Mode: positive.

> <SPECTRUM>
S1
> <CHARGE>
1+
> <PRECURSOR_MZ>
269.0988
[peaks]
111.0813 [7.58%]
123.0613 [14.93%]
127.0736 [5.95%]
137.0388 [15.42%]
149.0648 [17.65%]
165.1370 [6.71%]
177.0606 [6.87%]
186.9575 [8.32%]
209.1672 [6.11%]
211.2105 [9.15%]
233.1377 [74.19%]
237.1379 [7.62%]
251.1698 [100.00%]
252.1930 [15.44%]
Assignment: Best ion formula, uncertain: C17H17OS+. A better scan would help confirm this. tR 1163 s.

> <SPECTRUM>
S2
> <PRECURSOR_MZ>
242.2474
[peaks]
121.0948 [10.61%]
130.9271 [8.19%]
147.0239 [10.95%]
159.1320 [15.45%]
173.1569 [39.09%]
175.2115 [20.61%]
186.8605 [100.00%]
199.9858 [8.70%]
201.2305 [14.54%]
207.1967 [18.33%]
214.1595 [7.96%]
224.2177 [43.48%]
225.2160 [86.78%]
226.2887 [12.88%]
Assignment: Best ion formula, uncertain: C15H32NO+. A better scan would help confirm this. tR 1168 s.

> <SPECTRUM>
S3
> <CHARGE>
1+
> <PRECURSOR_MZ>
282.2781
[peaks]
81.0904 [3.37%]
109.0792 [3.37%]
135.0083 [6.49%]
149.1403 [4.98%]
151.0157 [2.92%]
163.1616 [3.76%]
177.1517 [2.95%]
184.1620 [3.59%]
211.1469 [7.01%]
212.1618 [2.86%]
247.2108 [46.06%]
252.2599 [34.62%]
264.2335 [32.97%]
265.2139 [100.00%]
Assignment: Best ion formula, uncertain: C18H36NO+. tR 1170 s.

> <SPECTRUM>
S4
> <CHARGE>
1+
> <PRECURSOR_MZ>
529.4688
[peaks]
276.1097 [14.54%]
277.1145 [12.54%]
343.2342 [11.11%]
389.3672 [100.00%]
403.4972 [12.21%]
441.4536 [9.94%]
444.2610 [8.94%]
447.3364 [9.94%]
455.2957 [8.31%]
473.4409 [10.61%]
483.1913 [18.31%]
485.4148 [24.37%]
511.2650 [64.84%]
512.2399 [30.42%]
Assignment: Best ion formula, uncertain: C32H62N2NaO2+. This ion alone may not settle the call. tR 1172 s.

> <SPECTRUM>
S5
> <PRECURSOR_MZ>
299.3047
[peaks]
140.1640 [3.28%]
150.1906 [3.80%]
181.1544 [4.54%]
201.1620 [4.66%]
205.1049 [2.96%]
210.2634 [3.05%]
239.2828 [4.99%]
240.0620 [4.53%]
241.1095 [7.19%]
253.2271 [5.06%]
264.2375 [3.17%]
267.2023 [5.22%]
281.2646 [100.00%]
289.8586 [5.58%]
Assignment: Best ion formula, uncertain: C18H39N2O+. Much of the strong signal is not assigned to this ion. tR 1173 s.

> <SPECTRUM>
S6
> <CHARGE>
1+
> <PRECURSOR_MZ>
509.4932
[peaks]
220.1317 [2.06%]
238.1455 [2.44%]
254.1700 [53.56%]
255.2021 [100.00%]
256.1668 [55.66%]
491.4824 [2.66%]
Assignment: Best ion formula, uncertain: C32H63N2O2+. What was isolated is the M+2 isotope of that ion. tR 1175 s.

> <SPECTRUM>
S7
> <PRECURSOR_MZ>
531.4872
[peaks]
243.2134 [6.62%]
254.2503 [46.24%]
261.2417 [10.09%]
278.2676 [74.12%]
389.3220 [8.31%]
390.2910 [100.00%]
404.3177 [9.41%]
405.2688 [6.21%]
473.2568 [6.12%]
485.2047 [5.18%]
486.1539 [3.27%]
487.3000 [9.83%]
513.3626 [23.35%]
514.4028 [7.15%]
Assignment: Best ion formula, uncertain: C34H63N2O2+. A better scan would help confirm this. Much of the strong signal is not assigned to this ion. tR 1176 s.

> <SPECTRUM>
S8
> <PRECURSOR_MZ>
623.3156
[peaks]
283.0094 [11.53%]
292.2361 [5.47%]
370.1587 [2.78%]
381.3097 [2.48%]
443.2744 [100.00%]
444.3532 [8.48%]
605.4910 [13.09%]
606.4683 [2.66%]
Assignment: A weak lead: LPI 18:0, C27H53O12P, [M+Na]+. A better scan would help confirm this. tR 1181 s.

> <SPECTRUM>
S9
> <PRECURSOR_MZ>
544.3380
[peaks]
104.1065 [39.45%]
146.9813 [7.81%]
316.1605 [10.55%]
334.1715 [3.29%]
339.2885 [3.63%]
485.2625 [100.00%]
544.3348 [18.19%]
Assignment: A weak lead: LPC 18:1, C26H52NO7P, [M+Na]+. A better scan would help confirm this. tR 1191 s.

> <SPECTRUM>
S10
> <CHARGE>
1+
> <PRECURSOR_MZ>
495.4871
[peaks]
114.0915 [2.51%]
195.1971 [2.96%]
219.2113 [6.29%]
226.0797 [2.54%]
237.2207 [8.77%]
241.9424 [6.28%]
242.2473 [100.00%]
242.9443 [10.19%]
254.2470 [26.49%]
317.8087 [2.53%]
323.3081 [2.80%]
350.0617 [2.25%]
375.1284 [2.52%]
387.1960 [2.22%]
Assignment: Best ion formula, uncertain: C31H63N2O2+. tR 1197 s.
Chance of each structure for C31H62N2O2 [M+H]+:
- N-[(pentadecanoylamino)methyl]pentadecanamide, CCCCCCCCCCCCCCC(=O)NCNC(=O)CCCCCCCCCCCCCC 24%
- other 76%

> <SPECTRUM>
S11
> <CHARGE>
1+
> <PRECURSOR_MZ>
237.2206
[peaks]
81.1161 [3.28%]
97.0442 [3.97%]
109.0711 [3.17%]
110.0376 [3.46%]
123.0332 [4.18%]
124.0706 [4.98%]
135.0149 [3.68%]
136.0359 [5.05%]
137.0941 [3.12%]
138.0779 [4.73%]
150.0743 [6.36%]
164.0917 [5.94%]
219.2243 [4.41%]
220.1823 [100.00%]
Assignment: Best ion formula, uncertain: C16H29O+. tR 1198 s.

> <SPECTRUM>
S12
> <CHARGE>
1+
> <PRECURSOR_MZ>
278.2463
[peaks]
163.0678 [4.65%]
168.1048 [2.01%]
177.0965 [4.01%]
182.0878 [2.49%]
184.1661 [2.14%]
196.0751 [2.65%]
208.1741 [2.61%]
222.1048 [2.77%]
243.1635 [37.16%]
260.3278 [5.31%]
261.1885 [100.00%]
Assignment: The ion is C18H32NO+. A better scan would help confirm this. Much of the strong signal is not assigned to this ion. tR 1199 s.

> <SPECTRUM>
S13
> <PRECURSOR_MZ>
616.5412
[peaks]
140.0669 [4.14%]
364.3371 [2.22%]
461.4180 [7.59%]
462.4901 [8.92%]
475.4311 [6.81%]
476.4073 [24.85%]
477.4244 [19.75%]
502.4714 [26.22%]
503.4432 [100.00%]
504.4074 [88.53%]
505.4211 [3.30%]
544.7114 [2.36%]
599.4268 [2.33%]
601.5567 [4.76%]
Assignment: Likely inorganic or metal-containing ion. A better scan would help confirm this. tR 1200 s.

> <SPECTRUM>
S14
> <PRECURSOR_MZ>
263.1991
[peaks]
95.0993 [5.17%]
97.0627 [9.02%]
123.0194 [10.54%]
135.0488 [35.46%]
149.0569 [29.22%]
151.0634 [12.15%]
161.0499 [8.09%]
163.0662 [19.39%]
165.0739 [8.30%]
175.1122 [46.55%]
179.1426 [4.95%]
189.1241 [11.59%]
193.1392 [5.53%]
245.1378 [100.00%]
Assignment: The ion is C17H27O2+. A better scan would help confirm this. Much of the strong signal is not assigned to this ion. tR 1203 s.

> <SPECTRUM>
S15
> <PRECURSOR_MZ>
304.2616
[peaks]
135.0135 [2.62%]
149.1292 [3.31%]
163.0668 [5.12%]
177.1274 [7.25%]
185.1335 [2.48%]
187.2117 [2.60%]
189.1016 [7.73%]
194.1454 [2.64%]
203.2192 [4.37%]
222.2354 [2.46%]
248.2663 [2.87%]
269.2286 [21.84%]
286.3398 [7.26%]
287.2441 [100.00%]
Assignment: Best ion formula, uncertain: C20H34NO+. A better scan would help confirm this. Much of the strong signal is not assigned to this ion. tR 1209 s.

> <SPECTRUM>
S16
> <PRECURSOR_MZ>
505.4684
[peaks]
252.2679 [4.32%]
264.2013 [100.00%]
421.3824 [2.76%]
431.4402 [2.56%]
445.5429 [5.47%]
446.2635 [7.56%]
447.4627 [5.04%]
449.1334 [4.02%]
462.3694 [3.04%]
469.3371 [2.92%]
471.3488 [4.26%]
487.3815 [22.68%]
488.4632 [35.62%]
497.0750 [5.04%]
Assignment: Best ion formula, uncertain: C30H62N2NaO2+. This ion alone may not settle the call. Much of the strong signal is not assigned to this ion. tR 1216 s.

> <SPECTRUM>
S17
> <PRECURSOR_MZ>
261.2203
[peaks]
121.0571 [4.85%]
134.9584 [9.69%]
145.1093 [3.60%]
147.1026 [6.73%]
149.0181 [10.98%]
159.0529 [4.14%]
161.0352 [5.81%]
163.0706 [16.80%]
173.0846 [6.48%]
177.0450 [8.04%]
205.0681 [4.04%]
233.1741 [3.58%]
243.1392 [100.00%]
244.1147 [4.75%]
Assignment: Best ion formula, uncertain: C18H29O+. A better scan would help confirm this. Much of the strong signal is not assigned to this ion. tR 1217 s.

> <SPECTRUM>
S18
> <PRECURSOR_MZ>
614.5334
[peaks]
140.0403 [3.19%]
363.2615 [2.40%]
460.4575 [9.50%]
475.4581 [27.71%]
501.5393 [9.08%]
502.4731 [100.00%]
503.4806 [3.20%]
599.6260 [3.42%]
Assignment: Likely inorganic or metal-containing ion. A better scan would help confirm this. tR 1223 s.

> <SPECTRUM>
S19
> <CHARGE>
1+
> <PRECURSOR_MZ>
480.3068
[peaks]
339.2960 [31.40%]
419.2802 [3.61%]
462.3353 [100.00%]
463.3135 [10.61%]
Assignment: Best ion formula, uncertain: C23H47NO7P+. Much of the strong signal is not assigned to this ion. tR 1225 s.

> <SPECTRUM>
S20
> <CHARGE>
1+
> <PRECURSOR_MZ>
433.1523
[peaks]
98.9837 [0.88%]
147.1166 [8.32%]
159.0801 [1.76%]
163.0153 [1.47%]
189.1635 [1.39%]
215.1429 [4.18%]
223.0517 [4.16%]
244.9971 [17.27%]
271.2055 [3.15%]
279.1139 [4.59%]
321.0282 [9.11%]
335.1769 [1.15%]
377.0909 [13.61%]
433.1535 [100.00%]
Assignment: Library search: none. Ranked ion formulas (unconfirmed): C24H27NaO4P+ (98% of fragment height). Precursor loses C4H8 to 377.0909. Small ions: 147.1166 C11H15+. tR 1227 s.

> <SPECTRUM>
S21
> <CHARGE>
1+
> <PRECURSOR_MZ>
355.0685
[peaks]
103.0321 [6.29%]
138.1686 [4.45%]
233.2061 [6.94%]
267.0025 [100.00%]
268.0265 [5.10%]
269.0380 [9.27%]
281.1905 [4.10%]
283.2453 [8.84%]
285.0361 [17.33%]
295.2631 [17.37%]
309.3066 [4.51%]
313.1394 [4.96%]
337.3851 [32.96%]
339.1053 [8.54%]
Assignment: Likely siloxane background ion. A better scan would help confirm this. tR 1231 s.

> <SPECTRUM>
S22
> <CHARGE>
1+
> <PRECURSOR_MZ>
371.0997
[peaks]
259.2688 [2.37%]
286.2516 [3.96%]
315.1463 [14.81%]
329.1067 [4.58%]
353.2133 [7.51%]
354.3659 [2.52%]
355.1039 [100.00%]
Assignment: Likely siloxane background ion. A better scan would help confirm this. tR 1234 s.

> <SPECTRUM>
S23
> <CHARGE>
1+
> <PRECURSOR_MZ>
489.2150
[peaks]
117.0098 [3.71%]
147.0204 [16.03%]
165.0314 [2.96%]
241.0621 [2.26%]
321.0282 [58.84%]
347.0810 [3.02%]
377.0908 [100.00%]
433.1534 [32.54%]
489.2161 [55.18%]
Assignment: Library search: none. Ranked ion formulas (unconfirmed): C23H39O7P2+ (100% of fragment height); C28H35NaO4P+ (100% of fragment height). Precursor loses C4H8 to 433.1534. tR 1236 s.

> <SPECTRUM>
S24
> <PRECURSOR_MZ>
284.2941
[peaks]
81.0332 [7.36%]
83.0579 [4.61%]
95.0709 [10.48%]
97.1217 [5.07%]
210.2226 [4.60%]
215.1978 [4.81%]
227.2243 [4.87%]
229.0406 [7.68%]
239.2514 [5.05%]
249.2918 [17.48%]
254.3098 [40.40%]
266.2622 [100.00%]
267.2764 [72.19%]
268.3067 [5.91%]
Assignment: Best ion formula, uncertain: C18H38NO+. tR 1243 s.

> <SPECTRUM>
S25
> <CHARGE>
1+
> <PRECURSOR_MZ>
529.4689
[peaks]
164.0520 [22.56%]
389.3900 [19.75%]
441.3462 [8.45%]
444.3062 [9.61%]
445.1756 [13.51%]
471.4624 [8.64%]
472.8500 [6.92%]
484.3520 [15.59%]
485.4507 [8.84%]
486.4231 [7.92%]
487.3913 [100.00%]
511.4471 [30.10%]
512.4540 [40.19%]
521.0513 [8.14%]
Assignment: The ion is C32H62N2NaO2+. This ion alone may not settle the call. Much of the strong signal is not assigned to this ion. tR 1245 s.

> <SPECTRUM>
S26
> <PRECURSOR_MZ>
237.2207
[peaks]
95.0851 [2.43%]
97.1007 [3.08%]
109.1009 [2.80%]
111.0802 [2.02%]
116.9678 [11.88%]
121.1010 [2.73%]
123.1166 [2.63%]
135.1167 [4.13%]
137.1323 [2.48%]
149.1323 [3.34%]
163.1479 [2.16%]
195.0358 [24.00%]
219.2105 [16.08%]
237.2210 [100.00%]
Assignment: The ion is C16H29O+. tR 1251 s.

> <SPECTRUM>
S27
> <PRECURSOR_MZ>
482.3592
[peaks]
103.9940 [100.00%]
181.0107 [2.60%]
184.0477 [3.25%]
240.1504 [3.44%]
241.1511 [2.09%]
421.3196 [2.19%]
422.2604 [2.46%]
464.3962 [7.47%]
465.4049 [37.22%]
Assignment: The ion is C24H53NO6P+. A better scan would help confirm this. tR 1260 s.

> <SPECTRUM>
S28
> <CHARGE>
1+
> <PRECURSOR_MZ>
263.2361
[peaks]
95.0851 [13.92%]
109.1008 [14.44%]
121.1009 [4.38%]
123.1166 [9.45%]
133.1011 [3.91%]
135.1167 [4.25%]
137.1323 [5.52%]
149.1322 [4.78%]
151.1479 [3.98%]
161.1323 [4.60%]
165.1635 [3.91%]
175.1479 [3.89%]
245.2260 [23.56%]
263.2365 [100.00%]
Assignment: The ion is C18H31O+. Likely class: Fatty Acyls. tR 1260 s.

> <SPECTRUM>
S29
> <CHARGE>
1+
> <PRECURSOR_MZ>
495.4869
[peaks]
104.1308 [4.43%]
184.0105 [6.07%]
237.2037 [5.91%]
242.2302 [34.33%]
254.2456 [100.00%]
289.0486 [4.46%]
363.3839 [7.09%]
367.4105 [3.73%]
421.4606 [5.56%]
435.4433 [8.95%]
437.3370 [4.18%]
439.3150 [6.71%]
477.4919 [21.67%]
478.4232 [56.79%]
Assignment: Best ion formula, uncertain: C31H63N2O2+. A better scan would help confirm this. tR 1262 s.

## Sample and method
Organism: Homo sapiens
MS platform: LTQ Orbitrap Velos
Preparation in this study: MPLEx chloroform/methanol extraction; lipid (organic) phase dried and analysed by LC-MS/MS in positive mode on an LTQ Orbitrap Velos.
Run details: material: Calu-3 2B4 cells; treatment: MERS-CoV delta16 mutant infection; time: 12 hours; method: lipidomics, positive mode
Project: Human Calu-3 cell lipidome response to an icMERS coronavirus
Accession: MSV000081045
